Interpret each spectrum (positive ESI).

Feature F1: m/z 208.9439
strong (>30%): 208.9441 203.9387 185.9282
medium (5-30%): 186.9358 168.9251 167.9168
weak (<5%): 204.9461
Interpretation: Reads as inorganic or metal-containing ion. RT = 0.5 min

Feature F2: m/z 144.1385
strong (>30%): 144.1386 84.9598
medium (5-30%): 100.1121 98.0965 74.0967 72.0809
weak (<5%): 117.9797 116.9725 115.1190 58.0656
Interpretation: Composition C8H18NO+; not identified further. RT = 0.5 min.
Peak assignments: 58.0656 C3H8N+ | 72.0809 C4H10N+ | 74.0967 C4H12N+ | 98.0965 C6H12N+ | 100.1121 C6H14N+ | 144.1386 C8H18NO+ (precursor)
Possible structures for C8H17NO [M+H]+ (probability): 3-(diethylamino)butan-2-one, CCN(CC)C(C)C(C)=O, p=41% | something else, p=59%

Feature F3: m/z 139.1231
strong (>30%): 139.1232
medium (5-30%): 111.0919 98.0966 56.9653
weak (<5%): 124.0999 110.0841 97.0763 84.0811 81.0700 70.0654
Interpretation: Composition C8H15N2+; not identified further. RT = 0.5 min.
Peak assignments: 70.0654 C4H8N+ | 81.0700 C6H9+ | 84.0811 C5H10N+ | 97.0763 C5H9N2+ | 98.0966 C6H12N+ | 111.0919 C6H11N2+ | 139.1232 C8H15N2+ (precursor)

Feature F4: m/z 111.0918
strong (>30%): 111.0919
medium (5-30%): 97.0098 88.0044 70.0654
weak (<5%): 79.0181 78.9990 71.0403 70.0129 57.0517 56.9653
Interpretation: Tentative composition C6H11N2+. RT = 0.5 min

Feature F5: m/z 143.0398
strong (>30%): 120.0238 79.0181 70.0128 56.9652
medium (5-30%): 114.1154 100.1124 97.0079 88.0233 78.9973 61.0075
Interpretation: No confident match or formula. RT = 0.6 min

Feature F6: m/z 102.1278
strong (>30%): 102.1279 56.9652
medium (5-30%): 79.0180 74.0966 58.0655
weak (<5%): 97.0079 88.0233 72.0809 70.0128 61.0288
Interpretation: Tentative composition C6H16N+. This spectrum alone may not be enough to confirm it. RT = 0.6 min

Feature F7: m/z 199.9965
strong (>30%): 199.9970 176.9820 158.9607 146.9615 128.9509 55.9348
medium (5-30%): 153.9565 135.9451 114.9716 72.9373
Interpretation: Reads as inorganic or metal-containing ion. RT = 0.6 min

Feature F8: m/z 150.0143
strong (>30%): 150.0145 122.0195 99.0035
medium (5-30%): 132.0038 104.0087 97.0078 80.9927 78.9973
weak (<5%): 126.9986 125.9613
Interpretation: Losses from the precursor: H2O to 132.0038, CO to 122.0195. RT = 0.7 min

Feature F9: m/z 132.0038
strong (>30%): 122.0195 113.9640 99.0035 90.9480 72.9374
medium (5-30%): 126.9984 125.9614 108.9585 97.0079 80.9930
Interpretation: Reads as inorganic or metal-containing ion. RT = 0.7 min

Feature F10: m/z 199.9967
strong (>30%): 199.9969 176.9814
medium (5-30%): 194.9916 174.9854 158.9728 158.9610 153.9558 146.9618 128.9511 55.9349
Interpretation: Reads as inorganic or metal-containing ion. RT = 1.0 min

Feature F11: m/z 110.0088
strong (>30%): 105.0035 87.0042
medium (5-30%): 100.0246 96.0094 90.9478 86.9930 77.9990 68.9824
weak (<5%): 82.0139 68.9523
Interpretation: Reads as magnesium adduct ion (MgC3H4NO2+). RT = 1.0 min

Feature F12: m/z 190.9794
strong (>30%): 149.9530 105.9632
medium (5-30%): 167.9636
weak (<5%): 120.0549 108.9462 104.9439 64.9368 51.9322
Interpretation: Reads as inorganic or metal-containing ion. RT = 1.0 min

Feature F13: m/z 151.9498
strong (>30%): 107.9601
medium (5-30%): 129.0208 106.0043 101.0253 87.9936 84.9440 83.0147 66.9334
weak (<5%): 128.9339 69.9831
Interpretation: Reads as inorganic or metal-containing ion. RT = 1.1 min

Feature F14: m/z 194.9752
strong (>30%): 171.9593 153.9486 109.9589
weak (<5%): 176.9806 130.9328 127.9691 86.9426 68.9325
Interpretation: Reads as inorganic or metal-containing ion. RT = 1.1 min

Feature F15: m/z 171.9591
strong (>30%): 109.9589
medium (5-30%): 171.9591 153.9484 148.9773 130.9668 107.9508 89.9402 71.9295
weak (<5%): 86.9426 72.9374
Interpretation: Reads as inorganic or metal-containing ion. RT = 1.1 min

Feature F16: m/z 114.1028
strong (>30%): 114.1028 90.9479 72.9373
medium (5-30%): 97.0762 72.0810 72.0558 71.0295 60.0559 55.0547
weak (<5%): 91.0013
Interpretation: Tentative composition C5H12N3+. RT = 1.1 min

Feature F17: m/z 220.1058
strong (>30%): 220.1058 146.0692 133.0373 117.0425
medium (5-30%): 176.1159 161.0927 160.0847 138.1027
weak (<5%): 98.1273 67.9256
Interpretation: [M+Na]+ of C9H15N3O2; best candidate, uncertain: Hercynine, C[N+](C)(C)C(Cc1cnc[nH]1)C(=O)[O-]. Class: Carboxylic acids and derivatives. RT = 1.2 min.
Peak assignments: 117.0425 C5H6N2Na+ | 133.0373 C5H6N2NaO+ | 138.1027 C7H12N3+ | 146.0692 C6H9N3Na+ | 160.0847 C7H11N3Na+ | 176.1159 C8H15N3Na+ | 220.1058 C9H15N3NaO2+ (precursor)
Possible structures for C9H15N3O2 [M+Na]+ (probability): Hercynine, C[N+](C)(C)C(Cc1cnc[nH]1)C(=O)[O-], p=57% | something else, p=43%

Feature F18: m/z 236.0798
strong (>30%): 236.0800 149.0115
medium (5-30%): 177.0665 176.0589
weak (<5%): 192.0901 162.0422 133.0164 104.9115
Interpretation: [M+K]+ of C9H15N3O2; best candidate, uncertain: Hercynine, C[N+](C)(C)C(Cc1cnc[nH]1)C(=O)[O-]. Class: Carboxylic acids and derivatives. This ion alone may not settle the call. RT = 1.2 min.
Peak assignments: 133.0164 C5H6KN2+ | 149.0115 C5H6KN2O+ | 176.0589 C7H11KN3+ | 192.0901 C8H15KN3+ | 236.0800 C9H15KN3O2+ (precursor)

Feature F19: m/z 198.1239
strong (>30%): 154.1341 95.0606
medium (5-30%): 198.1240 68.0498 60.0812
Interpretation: [M+H]+ of C9H15N3O2, probably Hercynine, C[N+](C)(C)C(Cc1cnc[nH]1)C(=O)[O-]. Class: Carboxylic acids and derivatives. RT = 1.2 min.
Peak assignments: 60.0812 C3H10N+ protonated trimethylamine | 68.0498 C4H6N+ | 95.0606 C5H7N2+ | 154.1341 C8H16N3+ | 198.1240 C9H16N3O2+ (precursor)
Possible structures for C9H15N3O2 [M+H]+ (probability): Hercynine, C[N+](C)(C)C(Cc1cnc[nH]1)C(=O)[O-], p=71% | something else, p=29%

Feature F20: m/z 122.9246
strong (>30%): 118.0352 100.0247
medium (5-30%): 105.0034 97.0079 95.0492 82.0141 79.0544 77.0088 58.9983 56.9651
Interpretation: No annotation. RT = 1.2 min

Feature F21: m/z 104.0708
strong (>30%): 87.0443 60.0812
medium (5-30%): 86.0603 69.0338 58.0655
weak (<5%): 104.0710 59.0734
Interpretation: [M+H]+ of C4H9NO2; best candidate, uncertain: gamma-Aminobutyric acid, NCCCC(=O)O. RT = 1.3 min.
Peak assignments: 58.0655 C3H8N+ | 60.0812 C3H10N+ | 69.0338 C4H5O+ | 86.0603 C4H8NO+ | 87.0443 C4H7O2+ | 104.0710 C4H10NO2+ (precursor)
Possible structures for C4H9NO2 [M+H]+ (probability): gamma-Aminobutyric acid, NCCCC(=O)O, p=58% | 3-Aminobutanoic acid, CC(N)CC(=O)O, p=4% | something else, p=38%

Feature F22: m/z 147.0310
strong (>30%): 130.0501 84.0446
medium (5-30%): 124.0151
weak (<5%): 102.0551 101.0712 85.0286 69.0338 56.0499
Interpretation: Small ions: 84.0446 C4H6NO+. Possible markers: 84.0446 (glutamate or glutamine fragment). RT = 1.3 min

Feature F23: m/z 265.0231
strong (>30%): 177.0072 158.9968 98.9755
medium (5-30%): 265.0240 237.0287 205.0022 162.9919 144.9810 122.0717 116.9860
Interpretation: Reads as calcium adduct ion (CaC7H13O8+). RT = 1.3 min

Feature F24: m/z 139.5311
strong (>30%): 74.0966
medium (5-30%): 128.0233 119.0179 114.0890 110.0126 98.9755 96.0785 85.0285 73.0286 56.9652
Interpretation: Unknown. RT = 1.3 min

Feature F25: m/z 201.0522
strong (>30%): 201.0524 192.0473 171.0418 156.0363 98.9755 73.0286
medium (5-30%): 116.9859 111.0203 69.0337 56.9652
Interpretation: Reads as calcium adduct ion (CaC4H14N2O3Na+). RT = 1.4 min

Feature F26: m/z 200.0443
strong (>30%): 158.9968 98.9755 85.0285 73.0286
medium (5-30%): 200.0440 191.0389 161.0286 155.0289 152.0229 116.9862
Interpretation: Reads as calcium adduct ion (CaC4H13N2O3Na+). RT = 1.4 min

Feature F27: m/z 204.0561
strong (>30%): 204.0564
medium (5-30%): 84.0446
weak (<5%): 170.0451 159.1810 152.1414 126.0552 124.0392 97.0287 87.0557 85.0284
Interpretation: Small ions: 126.0552 C6H8NO2+, 87.0557 C3H7N2O+. RT = 1.4 min

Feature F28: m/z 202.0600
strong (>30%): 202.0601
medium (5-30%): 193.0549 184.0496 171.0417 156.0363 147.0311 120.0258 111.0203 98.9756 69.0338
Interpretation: Losses from the precursor: H2O to 184.0496. Small ions: 69.0338 C4H5O+. RT = 1.4 min

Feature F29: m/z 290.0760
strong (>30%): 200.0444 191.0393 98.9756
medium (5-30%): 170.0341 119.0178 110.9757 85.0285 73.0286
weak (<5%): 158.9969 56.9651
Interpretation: Small ions: 85.0285 C4H5O2+, 73.0286 C3H5O2+. RT = 1.4 min

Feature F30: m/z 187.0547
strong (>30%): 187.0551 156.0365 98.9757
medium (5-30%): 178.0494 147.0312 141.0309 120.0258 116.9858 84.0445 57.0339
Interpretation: Small ions: 84.0445 C4H6NO+, 57.0339 C3H5O+. Possible markers: 84.0445 (glutamate or glutamine fragment). RT = 1.4 min

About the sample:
Listed for the study as a whole: Eurotium cristatum, Cladosporium tenuissimum, Penicillium sp., Penicillium oxalicum
Method: Q Exactive
Medium: tea-based medium
Treatment: EGCG bioconversion by fungus
Title: 15 fungal isolates bioconversion EGCG
